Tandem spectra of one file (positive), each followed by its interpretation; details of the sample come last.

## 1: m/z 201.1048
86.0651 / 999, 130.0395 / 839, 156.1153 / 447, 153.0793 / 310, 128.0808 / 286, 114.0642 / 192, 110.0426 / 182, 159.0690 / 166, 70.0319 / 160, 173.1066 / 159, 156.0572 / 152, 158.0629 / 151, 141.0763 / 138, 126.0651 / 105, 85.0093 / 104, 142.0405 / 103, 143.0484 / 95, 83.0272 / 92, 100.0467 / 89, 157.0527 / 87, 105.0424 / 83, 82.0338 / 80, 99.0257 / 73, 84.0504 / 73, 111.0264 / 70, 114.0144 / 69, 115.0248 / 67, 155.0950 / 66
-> No annotation. RT 0.6 min.

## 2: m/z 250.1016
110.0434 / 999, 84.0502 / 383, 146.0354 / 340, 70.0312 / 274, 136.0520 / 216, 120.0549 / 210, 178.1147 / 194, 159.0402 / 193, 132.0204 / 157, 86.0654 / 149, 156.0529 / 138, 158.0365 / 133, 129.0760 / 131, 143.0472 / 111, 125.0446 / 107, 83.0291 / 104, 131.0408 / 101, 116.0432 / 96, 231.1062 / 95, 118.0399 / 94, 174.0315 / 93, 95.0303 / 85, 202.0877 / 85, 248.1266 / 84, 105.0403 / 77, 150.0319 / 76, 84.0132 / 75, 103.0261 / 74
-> By mass alone: 118.0399 C6H4N3+. RT 0.8 min.

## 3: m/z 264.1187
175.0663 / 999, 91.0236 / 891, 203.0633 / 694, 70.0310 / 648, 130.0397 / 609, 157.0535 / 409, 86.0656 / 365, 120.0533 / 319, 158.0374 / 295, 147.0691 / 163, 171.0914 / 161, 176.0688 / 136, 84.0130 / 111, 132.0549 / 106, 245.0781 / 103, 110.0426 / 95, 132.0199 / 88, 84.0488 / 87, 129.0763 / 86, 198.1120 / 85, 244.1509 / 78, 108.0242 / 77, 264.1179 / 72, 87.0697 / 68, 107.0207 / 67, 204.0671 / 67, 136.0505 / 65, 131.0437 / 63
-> Not annotated. RT 1.3 min.

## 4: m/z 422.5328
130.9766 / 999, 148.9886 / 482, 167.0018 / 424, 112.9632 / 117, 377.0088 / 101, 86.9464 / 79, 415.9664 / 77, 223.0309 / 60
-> Likely inorganic or metal-containing ion. (p = 0.80). RT 0.0 min.

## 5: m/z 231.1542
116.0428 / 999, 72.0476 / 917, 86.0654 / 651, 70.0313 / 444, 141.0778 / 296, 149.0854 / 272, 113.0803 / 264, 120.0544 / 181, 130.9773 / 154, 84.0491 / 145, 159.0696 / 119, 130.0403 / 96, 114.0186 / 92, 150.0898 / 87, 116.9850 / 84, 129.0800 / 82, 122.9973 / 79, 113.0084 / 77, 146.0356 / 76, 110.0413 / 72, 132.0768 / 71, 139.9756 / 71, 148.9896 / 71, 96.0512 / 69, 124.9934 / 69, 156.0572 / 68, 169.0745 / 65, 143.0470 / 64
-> No annotation. RT 1.3 min.

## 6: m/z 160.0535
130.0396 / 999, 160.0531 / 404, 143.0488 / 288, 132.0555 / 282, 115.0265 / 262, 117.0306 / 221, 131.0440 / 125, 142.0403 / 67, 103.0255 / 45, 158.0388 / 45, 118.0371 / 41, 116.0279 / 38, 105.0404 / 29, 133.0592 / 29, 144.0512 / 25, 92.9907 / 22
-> Unknown. RT 0.6 min.

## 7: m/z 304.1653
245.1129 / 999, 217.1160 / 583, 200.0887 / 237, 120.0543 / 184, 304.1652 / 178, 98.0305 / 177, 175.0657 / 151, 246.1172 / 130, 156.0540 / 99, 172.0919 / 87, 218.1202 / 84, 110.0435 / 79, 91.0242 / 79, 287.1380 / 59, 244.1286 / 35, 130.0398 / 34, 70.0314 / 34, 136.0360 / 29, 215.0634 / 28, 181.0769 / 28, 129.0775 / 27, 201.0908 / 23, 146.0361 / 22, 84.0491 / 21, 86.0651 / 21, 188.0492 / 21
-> Probably not a sample metabolite as such: magnesium adduct ion, MgC14H29O3Cl+. (p = 0.91). RT 1.0 min.

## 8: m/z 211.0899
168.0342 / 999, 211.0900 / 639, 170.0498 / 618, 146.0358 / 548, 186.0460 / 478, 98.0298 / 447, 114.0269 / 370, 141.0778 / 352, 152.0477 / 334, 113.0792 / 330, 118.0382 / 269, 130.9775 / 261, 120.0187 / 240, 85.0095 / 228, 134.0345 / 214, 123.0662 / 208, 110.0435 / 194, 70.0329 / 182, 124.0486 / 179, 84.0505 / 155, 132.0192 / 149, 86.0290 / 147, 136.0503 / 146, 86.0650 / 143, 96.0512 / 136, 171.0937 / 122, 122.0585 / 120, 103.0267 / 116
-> Unassigned. RT 0.6 min.

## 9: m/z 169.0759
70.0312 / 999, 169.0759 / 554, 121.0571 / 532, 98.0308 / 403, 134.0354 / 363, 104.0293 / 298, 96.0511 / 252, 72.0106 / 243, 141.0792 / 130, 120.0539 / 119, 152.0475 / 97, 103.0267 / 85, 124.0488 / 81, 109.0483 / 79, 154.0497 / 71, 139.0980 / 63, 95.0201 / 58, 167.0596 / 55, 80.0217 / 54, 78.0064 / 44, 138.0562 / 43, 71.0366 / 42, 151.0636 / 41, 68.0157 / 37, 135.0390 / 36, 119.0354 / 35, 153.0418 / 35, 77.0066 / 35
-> Unknown. RT 0.6 min.

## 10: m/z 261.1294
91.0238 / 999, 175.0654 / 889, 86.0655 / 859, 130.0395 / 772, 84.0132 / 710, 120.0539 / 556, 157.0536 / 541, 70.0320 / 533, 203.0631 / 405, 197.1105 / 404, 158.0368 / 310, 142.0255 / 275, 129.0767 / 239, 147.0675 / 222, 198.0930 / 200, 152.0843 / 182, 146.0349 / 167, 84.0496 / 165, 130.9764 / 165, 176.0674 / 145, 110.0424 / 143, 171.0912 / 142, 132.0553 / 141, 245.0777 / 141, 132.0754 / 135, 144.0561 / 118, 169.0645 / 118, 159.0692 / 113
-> Not annotated. RT 1.2 min.

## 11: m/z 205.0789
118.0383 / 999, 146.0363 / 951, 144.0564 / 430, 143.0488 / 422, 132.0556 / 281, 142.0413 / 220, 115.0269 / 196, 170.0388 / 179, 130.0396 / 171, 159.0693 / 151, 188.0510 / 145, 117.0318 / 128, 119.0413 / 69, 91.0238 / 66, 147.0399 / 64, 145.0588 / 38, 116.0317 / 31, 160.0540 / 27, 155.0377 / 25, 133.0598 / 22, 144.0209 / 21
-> Precursor loses NH3 to 188.0510. RT 0.8 min.

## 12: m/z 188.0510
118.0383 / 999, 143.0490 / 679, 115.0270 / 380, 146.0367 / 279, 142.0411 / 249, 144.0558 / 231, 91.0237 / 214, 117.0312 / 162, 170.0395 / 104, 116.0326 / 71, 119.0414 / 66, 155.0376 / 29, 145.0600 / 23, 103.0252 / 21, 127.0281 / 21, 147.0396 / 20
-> Precursor loses H2O to 170.0395. RT 0.9 min.

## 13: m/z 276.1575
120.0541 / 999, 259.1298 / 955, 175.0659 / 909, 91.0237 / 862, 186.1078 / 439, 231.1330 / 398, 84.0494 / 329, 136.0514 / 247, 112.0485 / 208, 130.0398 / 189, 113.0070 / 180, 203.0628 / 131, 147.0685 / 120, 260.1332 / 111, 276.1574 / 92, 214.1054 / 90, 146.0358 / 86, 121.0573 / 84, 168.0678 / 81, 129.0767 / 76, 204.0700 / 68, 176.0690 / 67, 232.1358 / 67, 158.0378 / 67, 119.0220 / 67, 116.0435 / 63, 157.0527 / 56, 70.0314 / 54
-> Precursor loses NH3 to 259.1298. RT 0.7 min.

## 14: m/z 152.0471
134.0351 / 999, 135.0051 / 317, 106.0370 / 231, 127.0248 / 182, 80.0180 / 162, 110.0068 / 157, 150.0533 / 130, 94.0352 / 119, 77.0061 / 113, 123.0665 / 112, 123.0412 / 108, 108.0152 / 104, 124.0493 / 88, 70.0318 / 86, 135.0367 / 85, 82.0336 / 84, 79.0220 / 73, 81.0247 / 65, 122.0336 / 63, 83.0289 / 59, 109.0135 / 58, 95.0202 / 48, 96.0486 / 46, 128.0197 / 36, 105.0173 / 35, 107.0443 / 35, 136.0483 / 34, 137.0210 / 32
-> Precursor loses H2O to 134.0351. RT 0.3 min.

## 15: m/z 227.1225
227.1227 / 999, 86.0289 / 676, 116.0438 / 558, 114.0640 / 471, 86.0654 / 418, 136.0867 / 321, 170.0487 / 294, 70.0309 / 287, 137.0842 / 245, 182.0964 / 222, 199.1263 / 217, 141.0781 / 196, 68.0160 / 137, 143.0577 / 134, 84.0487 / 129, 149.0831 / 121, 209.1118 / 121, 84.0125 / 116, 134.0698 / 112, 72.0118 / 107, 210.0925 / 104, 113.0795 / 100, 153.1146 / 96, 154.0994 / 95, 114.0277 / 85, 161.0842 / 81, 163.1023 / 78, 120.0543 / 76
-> The ion at 114.0640 would be the monomer if this is a proton-bound dimer. Precursor loses H2O to 209.1118, CO to 199.1263. RT 1.3 min.

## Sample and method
Sample origin: Micrococcus sp.
Mass spectrometer: impact HD
This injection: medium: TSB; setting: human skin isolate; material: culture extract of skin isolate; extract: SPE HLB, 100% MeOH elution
Study: Human Skin Microbiome Isolates
